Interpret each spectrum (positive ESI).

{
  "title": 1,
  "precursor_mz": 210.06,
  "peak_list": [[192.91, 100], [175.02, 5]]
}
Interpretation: Ion formula probably C6H12NO7+. Another ion of the same compound would help confirm this. Retention 503 s. Energy setting: 35.

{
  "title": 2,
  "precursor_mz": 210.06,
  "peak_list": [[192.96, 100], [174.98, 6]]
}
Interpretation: Ion formula probably C6H12NO7+. Another ion of the same compound would help confirm this. Retention 505 s. Energy setting: 35.

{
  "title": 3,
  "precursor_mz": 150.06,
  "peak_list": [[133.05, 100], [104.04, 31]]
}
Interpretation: [M+H]+ of C5H11NO2S, probably Methionine, CSCCC(N)C(=O)O. Likely class: Carboxylic acids and derivatives. This scan alone may not settle the call. (p = 0.81). Retention 601 s. Energy setting: 35.
Structure candidates for C5H11NO2S [M+H]+, most likely first: Methionine, CSCCC(N)C(=O)O: 0.81; other: 0.19

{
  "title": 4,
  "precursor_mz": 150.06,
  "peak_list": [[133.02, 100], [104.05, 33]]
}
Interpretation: Ion formula probably C5H12NO2S+. Retention 602 s. Energy setting: 35.

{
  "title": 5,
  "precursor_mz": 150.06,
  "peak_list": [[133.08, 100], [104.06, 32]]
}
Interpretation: The ion is C5H12NO2S+. This scan alone may not settle the call. Retention 604 s. Energy setting: 35.

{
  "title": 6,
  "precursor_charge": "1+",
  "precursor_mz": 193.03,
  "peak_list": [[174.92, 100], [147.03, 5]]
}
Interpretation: The ion is C6H9O7+. This scan alone may not settle the call. Retention 611 s. Energy setting: 35.

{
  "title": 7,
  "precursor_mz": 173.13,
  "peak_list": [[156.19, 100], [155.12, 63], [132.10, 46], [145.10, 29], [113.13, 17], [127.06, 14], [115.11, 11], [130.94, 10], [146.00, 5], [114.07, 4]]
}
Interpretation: Ion formula probably C8H17N2O2+. This scan alone may not settle the call. Retention 690 s. Energy setting: 35.

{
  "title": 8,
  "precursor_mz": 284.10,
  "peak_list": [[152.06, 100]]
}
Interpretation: Ion formula probably C10H14N5O5+. (p = 0.89). Retention 697 s. Energy setting: 35.
Structure candidates for C10H13N5O5 [M+H]+, most likely first: Guanosine, Nc1nc2c(ncn2C2OC(CO)C(O)C2O)c(=O)[nH]1: 0.26; Crotonoside, Nc1nc(O)nc2c1ncn2C1OC(CO)C(O)C1O: 0.03; other: 0.71

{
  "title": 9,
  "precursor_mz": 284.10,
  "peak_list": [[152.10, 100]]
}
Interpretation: Ion formula probably C10H14N5O5+. This scan alone may not settle the call. Retention 701 s. Energy setting: 35.

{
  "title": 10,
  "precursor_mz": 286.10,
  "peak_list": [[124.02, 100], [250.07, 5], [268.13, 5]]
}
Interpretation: Ion formula probably C11H16N3O6+. Another ion of the same compound would help confirm this. (p = 0.75). Retention 704 s. Energy setting: 35.

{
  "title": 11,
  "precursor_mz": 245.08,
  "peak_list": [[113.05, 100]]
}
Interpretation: The ion is C9H13N2O6+. This scan alone may not settle the call. Retention 704 s. Energy setting: 35.

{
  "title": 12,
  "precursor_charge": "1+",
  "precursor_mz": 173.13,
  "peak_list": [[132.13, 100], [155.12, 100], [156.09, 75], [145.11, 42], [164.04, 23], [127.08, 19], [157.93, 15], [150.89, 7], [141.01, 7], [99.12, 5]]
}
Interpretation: Ion formula probably C8H17N2O2+. Another ion of the same compound would help confirm this. Retention 717 s. Energy setting: 35.

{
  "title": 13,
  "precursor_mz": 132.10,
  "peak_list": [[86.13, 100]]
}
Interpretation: Ion formula probably C6H14NO2+. This scan alone may not settle the call. Retention 717 s. Energy setting: 35.

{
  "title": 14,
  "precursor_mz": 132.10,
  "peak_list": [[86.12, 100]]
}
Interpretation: Ion formula probably C6H14NO2+. This scan alone may not settle the call. Retention 719 s. Energy setting: 35.

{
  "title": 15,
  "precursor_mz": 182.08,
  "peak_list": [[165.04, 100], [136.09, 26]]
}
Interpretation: The ion is C9H12NO3+. This scan alone may not settle the call. Retention 722 s. Energy setting: 35.

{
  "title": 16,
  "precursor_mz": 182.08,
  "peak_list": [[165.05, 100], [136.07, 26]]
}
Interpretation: The ion is C9H12NO3+. This scan alone may not settle the call. Retention 724 s. Energy setting: 35.

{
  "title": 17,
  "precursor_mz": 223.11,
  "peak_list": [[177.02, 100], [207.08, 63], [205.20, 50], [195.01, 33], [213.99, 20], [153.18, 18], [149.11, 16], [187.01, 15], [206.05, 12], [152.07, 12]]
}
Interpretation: Ion formula probably C11H15N2O3+. Another ion of the same compound would help confirm this. Retention 724 s. Energy setting: 35.

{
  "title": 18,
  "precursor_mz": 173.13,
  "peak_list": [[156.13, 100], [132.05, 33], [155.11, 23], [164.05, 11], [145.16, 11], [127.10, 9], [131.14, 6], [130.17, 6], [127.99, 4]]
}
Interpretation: Ion formula probably C8H17N2O2+. Another ion of the same compound would help confirm this. Retention 746 s. Energy setting: 35.

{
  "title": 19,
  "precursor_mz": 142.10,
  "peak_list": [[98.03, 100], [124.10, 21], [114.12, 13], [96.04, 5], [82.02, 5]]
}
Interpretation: Ion formula probably C6H12N3O+. This scan alone may not settle the call. Retention 791 s. Energy setting: 35.

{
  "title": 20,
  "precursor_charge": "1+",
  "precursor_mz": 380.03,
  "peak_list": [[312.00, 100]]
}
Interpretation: Likely inorganic or metal-containing ion. This scan alone may not settle the call. (p = 0.78). Retention 807 s. Energy setting: 35.

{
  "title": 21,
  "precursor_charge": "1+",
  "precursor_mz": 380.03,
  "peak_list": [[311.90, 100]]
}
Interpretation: Likely inorganic or metal-containing ion. This scan alone may not settle the call. (p = 0.78). Retention 808 s. Energy setting: 35.

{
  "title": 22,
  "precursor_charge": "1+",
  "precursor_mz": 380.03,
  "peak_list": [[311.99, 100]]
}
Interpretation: Likely inorganic or metal-containing ion. This scan alone may not settle the call. (p = 0.78). Retention 810 s. Energy setting: 35.

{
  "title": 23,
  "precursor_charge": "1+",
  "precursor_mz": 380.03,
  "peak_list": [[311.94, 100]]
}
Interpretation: Likely inorganic or metal-containing ion. This scan alone may not settle the call. (p = 0.78). Retention 812 s. Energy setting: 35.

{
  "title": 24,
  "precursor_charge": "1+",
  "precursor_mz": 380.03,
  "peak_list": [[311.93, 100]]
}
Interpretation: Likely inorganic or metal-containing ion. This scan alone may not settle the call. (p = 0.78). Retention 814 s. Energy setting: 35.

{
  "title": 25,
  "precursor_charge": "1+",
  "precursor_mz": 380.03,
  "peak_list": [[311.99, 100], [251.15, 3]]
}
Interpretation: Likely inorganic or metal-containing ion. This scan alone may not settle the call. (p = 0.78). Retention 815 s. Energy setting: 35.

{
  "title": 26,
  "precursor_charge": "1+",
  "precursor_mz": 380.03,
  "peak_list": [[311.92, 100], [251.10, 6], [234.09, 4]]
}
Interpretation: Likely inorganic or metal-containing ion. This scan alone may not settle the call. (p = 0.78). Retention 818 s. Energy setting: 35.

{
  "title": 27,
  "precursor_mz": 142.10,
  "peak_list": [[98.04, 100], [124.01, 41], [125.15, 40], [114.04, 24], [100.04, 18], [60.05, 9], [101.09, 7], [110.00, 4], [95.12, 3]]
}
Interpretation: The ion is C6H12N3O+. This scan alone may not settle the call. Retention 827 s. Energy setting: 35.

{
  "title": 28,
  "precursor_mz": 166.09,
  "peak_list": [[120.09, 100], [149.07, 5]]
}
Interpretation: Ion formula probably C9H12NO2+. This scan alone may not settle the call. Retention 851 s. Energy setting: 35.

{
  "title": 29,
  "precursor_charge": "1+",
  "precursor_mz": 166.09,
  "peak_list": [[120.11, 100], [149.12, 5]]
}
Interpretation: Ion formula probably C9H12NO2+. Retention 853 s. Energy setting: 35.

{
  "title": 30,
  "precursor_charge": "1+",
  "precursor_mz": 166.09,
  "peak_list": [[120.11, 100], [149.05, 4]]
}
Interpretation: Ion formula probably C9H12NO2+. This scan alone may not settle the call. Retention 854 s. Energy setting: 35.

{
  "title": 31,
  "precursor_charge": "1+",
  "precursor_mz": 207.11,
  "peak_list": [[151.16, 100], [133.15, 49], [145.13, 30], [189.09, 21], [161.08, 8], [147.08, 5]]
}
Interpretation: Ion formula probably C11H15N2O2+. Another ion of the same compound would help confirm this. Retention 856 s. Energy setting: 35.

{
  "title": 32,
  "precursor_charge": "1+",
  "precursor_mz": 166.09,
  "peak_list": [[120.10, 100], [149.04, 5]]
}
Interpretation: Ion formula probably C9H12NO2+. This scan alone may not settle the call. Retention 856 s. Energy setting: 35.

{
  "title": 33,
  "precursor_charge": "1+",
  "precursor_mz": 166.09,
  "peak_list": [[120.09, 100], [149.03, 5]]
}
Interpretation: Ion formula probably C9H12NO2+. This scan alone may not settle the call. Retention 858 s. Energy setting: 35.

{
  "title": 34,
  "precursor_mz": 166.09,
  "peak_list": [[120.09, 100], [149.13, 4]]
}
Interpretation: Ion formula probably C9H12NO2+. This scan alone may not settle the call. Retention 860 s. Energy setting: 35.

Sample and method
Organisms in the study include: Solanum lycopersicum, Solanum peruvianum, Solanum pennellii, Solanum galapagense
Instrument: LTQ-FT (Thermo Fisher Scientific)
Run details: tissue: fruit; cultivar: LA1777; organism: Solanum habrochaites
Study: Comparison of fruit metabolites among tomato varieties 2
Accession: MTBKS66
